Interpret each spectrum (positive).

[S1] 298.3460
strong (>30%): 104.0709 71.0862 [C5H11+] 58.0659 [C3H8N+] 57.0707 [C4H9+]
medium (5-30%): 266.0096 249.1931 238.7265 170.1947 109.1161 85.1017 [C6H13+]
Interpretation: Ion formula probably C20H44N+. Retention time: 2157 s.

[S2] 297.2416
strong (>30%): 279.2311 153.1271 [C10H17O+ loss of C8H16O2] 107.0857 [C8H11+ loss of C10H22O3] 95.0859 [C7H11+] 93.0703 [C7H9+] 83.0861 [C6H11+] 81.0705 [C6H9+] 69.0706 [C5H9+] 67.0550 [C5H7+] 55.0187 [C3H3O+]
medium (5-30%): 297.2412 [C18H33O3+ (precursor)] 261.2206 251.2362 243.2107 [C18H27+ loss of 3 H2O] 233.2260 [C17H29+ loss of CH2O2 + H2O] 149.1322 [C11H17+ loss of C7H16O3] 135.1165 [C10H15+ loss of C8H18O3] 123.1167 [C9H15+ loss of C9H18O3] 121.1011 [C9H13+ loss of C9H20O3] 109.1013 [C8H13+ loss of C10H20O3] 99.0808 [C6H11O+ loss of C12H22O2] 97.1014 [C7H13+] 97.0651 [C6H9O+] 83.0495 [C5H7O+] 79.0548 [C6H7+] 71.0862 [C5H11+] 57.0707 [C4H9+] 55.0551 [C4H7+]
Interpretation: The ion is C18H33O3+. Retention time: 2161 s.

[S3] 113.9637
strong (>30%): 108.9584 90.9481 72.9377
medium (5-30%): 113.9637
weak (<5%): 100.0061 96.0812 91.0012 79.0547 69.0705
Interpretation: Probably not a sample metabolite as such: iron adduct ion, FeC2H4NO+. Retention time: 2162 s.

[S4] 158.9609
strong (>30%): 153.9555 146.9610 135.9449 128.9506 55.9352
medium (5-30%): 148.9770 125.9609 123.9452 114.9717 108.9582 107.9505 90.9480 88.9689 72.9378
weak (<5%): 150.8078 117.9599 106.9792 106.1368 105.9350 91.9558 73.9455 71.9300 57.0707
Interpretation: Likely inorganic or metal-containing ion. Retention time: 2163 s.

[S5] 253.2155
strong (>30%): 225.2207 71.0498 [C4H7O+ loss of C12H22O]
medium (5-30%): 123.1168 [C9H15+ loss of C7H14O2] 109.1014 [C8H13+ loss of C8H16O2] 95.0858 [C7H11+ loss of C9H18O2] 93.0704 [C7H9+ loss of C9H20O2] 92.0120 85.1016 [C6H13+ loss of C10H16O2] 83.0862 [C6H11+ loss of C10H18O2] 81.0705 [C6H9+ loss of C10H20O2] 71.0862 [C5H11+ loss of C11H18O2] 69.0705 [C5H9+ loss of C11H20O2] 67.0550 [C5H7+ loss of C11H22O2] 57.0708 [C4H9+ loss of C12H20O2] 55.0551 [C4H7+ loss of C12H22O2]
weak (<5%): 138.0147 97.0764 57.0731
Interpretation: The ion is C16H29O2+. Likely class: Fatty Acyls. Retention time: 2163 s.

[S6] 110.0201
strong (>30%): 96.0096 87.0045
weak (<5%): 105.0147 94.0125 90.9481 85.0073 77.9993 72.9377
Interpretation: Probably not a sample metabolite as such: magnesium adduct ion, MgC2H4N3O+. Retention time: 2168 s.

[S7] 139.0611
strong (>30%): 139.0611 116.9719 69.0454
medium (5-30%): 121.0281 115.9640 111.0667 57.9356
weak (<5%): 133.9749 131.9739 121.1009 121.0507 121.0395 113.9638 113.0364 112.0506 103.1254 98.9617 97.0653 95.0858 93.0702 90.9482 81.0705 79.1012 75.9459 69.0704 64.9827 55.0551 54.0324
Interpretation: Mass differences fit CO to 111.0667. Small ions: 111.0667 C4H7N4+. Retention time: 2169 s.

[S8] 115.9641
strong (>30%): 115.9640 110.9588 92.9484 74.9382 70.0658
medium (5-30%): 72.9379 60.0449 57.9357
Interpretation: Likely inorganic or metal-containing ion. Retention time: 2170 s.

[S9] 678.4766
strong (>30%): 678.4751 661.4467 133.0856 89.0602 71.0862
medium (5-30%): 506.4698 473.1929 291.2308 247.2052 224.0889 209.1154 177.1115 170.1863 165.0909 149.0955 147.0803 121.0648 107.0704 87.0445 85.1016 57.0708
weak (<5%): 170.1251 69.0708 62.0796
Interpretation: Small ions: 147.0803 C10H11O+, 121.0648 C8H9O+, 107.0704 C4H11O3+, 89.0602 C4H9O2+, 87.0445 C4H7O2+, 85.1016 C6H13+. Possible markers: 89.0602 (polyethylene glycol unit). Retention time: 2170 s.

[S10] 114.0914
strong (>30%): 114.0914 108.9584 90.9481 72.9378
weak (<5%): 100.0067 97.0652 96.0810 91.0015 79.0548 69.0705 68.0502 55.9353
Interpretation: Ion formula probably C6H12NO+. Some main peaks are unassigned, so the spectrum may be mixed. Retention time: 2172 s.

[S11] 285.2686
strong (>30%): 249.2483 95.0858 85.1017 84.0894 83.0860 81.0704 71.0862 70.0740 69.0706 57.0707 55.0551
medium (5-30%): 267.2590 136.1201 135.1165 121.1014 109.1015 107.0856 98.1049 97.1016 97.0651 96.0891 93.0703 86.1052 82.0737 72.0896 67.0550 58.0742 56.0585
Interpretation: Mass differences fit H2O to 267.2590, 2 H2O to 249.2483. Small ions: 85.1017 C6H13+, 83.0860 C6H11+, 81.0704 C6H9+. Retention time: 2175 s.

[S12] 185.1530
strong (>30%): 167.1429 [C11H19O+ loss of H2O] 149.1323 [C11H17+ loss of 2 H2O] 107.0857 [C8H11+ loss of C3H10O2] 93.0703 [C7H9+ loss of C4H12O2] 83.0861 [C6H11+ loss of C5H10O2] 69.0706 [C5H9+ loss of C6H12O2] 55.0551 [C4H7+ loss of C7H14O2]
medium (5-30%): 125.1324 [C9H17+ loss of C2H4O2] 125.0961 [C8H13O+ loss of C3H8O] 123.1167 [C9H15+ loss of C2H6O2] 121.1011 [C9H13+ loss of C2H8O2] 117.9797 111.0807 [C7H11O+ loss of C4H10O] 109.1014 [C8H13+ loss of C3H8O2] 97.1016 [C7H13+ loss of C4H8O2] 97.0652 [C6H9O+ loss of C5H12O] 95.0860 [C7H11+ loss of C4H10O2] 85.0653 [C5H9O+ loss of C6H12O] 83.0496 [C5H7O+ loss of C6H14O] 81.0704 [C6H9+ loss of C5H12O2] 79.0548 [C6H7+ loss of C5H14O2] 71.0862 [C5H11+ loss of C6H10O2] 71.0499 [C4H7O+ loss of C7H14O] 67.0549 [C5H7+ loss of C6H14O2] 57.0707 [C4H9+ loss of C7H12O2] 57.0342 [C3H5O+ loss of C8H16O]
weak (<5%): 115.0754 [C6H11O2+ loss of C5H10] 101.0598 [C5H9O2+ loss of C6H12]
Interpretation: [M+H]+ of C11H20O2; probably delta-Undecalactone, CCCCCCC1CCCC(=O)O1 or a near isomer. Retention time: 2178 s.
Candidates, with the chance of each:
- delta-Undecalactone, CCCCCCC1CCCC(=O)O1 as [M+H]+, p=31%
- 11-hydroxyundecanoic acid, O=C(O)CCCCCCCCCCO as [M+H-H2O]+, p=6%
- CCCCCCC1(C)CCC(=O)O1 as [M+H]+, p=4%
- other, p=59%

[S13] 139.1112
strong (>30%): 139.1114 [C9H15O+ (precursor)] 121.1012 [C9H13+ loss of H2O] 116.9719 95.0859 [C7H11+ loss of C2H4O] 93.0703 [C7H9+ loss of C2H6O] 81.0704 [C6H9+ loss of C3H6O] 69.0706 [C5H9+ loss of C4H6O] 69.0454
medium (5-30%): 121.0284 115.9641 111.1170 [C8H15+ loss of CO] 111.0668 97.1014 [C7H13+ loss of C2H2O] 97.0652 [C6H9O+ loss of C3H6] 83.0860 [C6H11+ loss of C3H4O] 83.0497 [C5H7O+ loss of C4H8] 79.0549 [C6H7+ loss of C3H8O] 67.0550 [C5H7+ loss of C4H8O] 57.9356 55.0551 [C4H7+ loss of C5H8O]
weak (<5%): 121.0511 121.0385 112.0505 95.0495 [C6H7O+ loss of C3H8] 71.0498 57.0707 57.0344 [C3H5O+ loss of C6H10] 55.0186 [C3H3O+ loss of C6H12]
Interpretation: The ion is C9H15O+. Retention time: 2179 s.

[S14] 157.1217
strong (>30%): 139.1115 [C9H15O+ loss of H2O] 121.1012 [C9H13+ loss of 2 H2O] 97.1015 [C7H13+ loss of C2H4O2] 95.0859 [C7H11+ loss of C2H6O2] 93.0703 [C7H9+ loss of C2H8O2] 81.0704 [C6H9+ loss of C3H8O2] 69.0706 [C5H9+ loss of C4H8O2] 55.0551 [C4H7+ loss of C5H10O2]
medium (5-30%): 157.1218 [C9H17O2+ (precursor)] 111.1170 [C8H15+ loss of CH2O2] 97.0651 [C6H9O+ loss of C3H8O] 83.0861 [C6H11+ loss of C3H6O2] 83.0497 [C5H7O+ loss of C4H10O] 79.0548 [C6H7+ loss of C3H10O2] 67.0549 [C5H7+ loss of C4H10O2] 57.0707 [C4H9+ loss of C5H8O2]
weak (<5%): 115.0755 101.0600 [C5H9O2+ loss of C4H8] 99.0807 87.0443 85.0654 73.0654 71.0862 71.0499 69.0342 59.0499 57.0344 55.0187
Interpretation: [M+H]+ of C9H16O2; a weak lead is Delta-nonalactone, CCCCC1CCCC(=O)O1 or something close to it. Retention time: 2180 s.
Candidates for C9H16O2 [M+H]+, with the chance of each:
- Delta-nonalactone, CCCCC1CCCC(=O)O1, p=16%
- -Nonanolactone, CCCCCC1CCC(=O)O1, p=14%
- 3-Methyl-4-octanolide, CCCCC1OC(=O)CC1C, p=5%
- 4-Hydroxynonenal, CCCCCC(O)C=CC=O, p=3%
- other, p=62%

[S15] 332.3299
strong (>30%): 332.3302 [C23H42N+ (precursor)] 119.0855 [C9H11+]
medium (5-30%): 212.2367 [C14H30N+ loss of C9H12] 91.0546 [C7H7+] 58.0660 [C3H8N+]
weak (<5%): 214.2521 117.0699
Interpretation: [M]+ of C23H42N; probably dodecyl-[(4-ethylphenyl)methyl]-dimethylazanium, CCCCCCCCCCCC[N+](C)(C)Cc1ccc(CC)cc1 or a near isomer. Likely class: Benzene and substituted derivatives. Retention time: 2180 s.
Candidates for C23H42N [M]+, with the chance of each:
- dodecyl-[(4-ethylphenyl)methyl]-dimethylazanium, CCCCCCCCCCCC[N+](C)(C)Cc1ccc(CC)cc1, p=72%
- other, p=28%

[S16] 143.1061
strong (>30%): 125.0960 [C8H13O+ loss of H2O] 97.1015 [C7H13+ loss of CH2O2] 83.0861 [C6H11+ loss of C2H4O2] 55.0551 [C4H7+ loss of C4H8O2]
medium (5-30%): 143.1063 [C8H15O2+ (precursor)] 107.0857 [C8H11+ loss of 2 H2O] 81.0705 [C6H9+ loss of C2H6O2] 69.0706 [C5H9+ loss of C3H6O2] 69.0342 [C4H5O+ loss of C4H10O] 67.0549 [C5H7+ loss of C3H8O2] 55.0187 [C3H3O+ loss of C5H12O]
weak (<5%): 132.9763 128.9504 118.9679 114.9666 101.0965 92.0104 90.9475 85.0654 83.0497 79.0549 [C6H7+ loss of C2H8O2] 59.0499 57.0706 53.0394
Interpretation: [M+H]+ of C8H14O2; a weak lead is gamma-Octanolactone, CCCCC1CCC(=O)O1 or something close to it. Retention time: 2181 s.
Candidates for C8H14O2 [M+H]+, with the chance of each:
- gamma-Octanolactone, CCCCC1CCC(=O)O1, p=49%
- CCCC1CCCC(=O)O1, p=17%
- other, p=34%

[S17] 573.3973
strong (>30%): 133.0857 121.0647 [C8H9O+] 89.0602 71.0863 [C5H11+]
medium (5-30%): 573.3974 [C31H57O9+ (precursor)] 447.2564 390.8710 291.2318 [C19H31O2+] 247.2048 177.1120 170.1288 165.0908 [C10H13O2+] 147.0802 [C10H11O+] 107.0705 [C4H11O3+] 93.0701 [C7H9+] 91.0545 [C7H7+] 87.0445 [C4H7O2+] 85.1017 [C6H13+] 71.0899 57.0707 [C4H9+]
weak (<5%): 554.3926 549.5127 413.8362 170.1874 166.8671 135.0806 [C9H11O+] 94.0057 73.0655
Interpretation: [M+H]+ of C31H56O9; a weak lead is CCCCCCCCCc1ccc(OCCOCCOCCOCCOCCOCCOCCOCCO)cc1 or something close to it. Retention time: 2181 s.
Candidates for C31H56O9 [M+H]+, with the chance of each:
- CCCCCCCCCc1ccc(OCCOCCOCCOCCOCCOCCOCCOCCO)cc1, p=36%
- CCCCCCC(C)(C)c1ccc(OCCOCCOCCOCCOCCOCCOCCOCCO)cc1, p=4%
- CCCCC(CCCC)c1ccc(OCCOCCOCCOCCOCCOCCOCCOCCO)cc1, p=3%
- other, p=57%

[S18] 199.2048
strong (>30%): 181.1582 163.1477 107.0857 97.1015 [C7H13+ loss of C6H14O] 83.0861 [C6H11+ loss of C7H16O] 81.0704 [C6H9+ loss of C7H18O] 69.0706 [C5H9+ loss of C8H18O] 57.0707 [C4H9+ loss of C9H18O] 55.0551 [C4H7+ loss of C9H20O]
medium (5-30%): 139.1118 135.1167 125.0961 123.1168 121.1011 115.0752 111.1170 [C8H15+ loss of C5H12O] 111.0807 109.1013 [C8H13+ loss of C5H14O] 97.0651 95.0859 [C7H11+ loss of C6H16O] 93.0703 85.1017 [C6H13+ loss of C7H14O] 85.0652 [C5H9O+ loss of C8H18] 83.0496 79.0549 71.0862 [C5H11+ loss of C8H16O] 71.0498 [C4H7O+ loss of C9H20] 67.0550 [C5H7+ loss of C8H20O]
Interpretation: Likely formula C13H26O ([M+H]+, ion C13H27O+). Retention time: 2182 s.

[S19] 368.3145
strong (>30%): 368.3148 [C22H42NO3+ (precursor)] 106.0865 [C4H12NO2+] 88.0762 [C4H10NO+]
medium (5-30%): 350.3052 [C22H40NO2+ loss of H2O] 70.0658 [C4H8N+]
weak (<5%): 344.7920 307.2622 280.0372 125.0766 112.0695 109.1010 95.0861 [C7H11+] 92.0117 81.0705 69.0706 67.0551 55.0552
Interpretation: Tentatively the lipid FA 18:2 amide of diethanolamine (C22H41NO3, [M+H]+). Retention time: 2183 s.

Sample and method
Instrument: Q Exactive
Sample metadata: method: iterative inclusion list acquisition; material: sewage sludge
Project: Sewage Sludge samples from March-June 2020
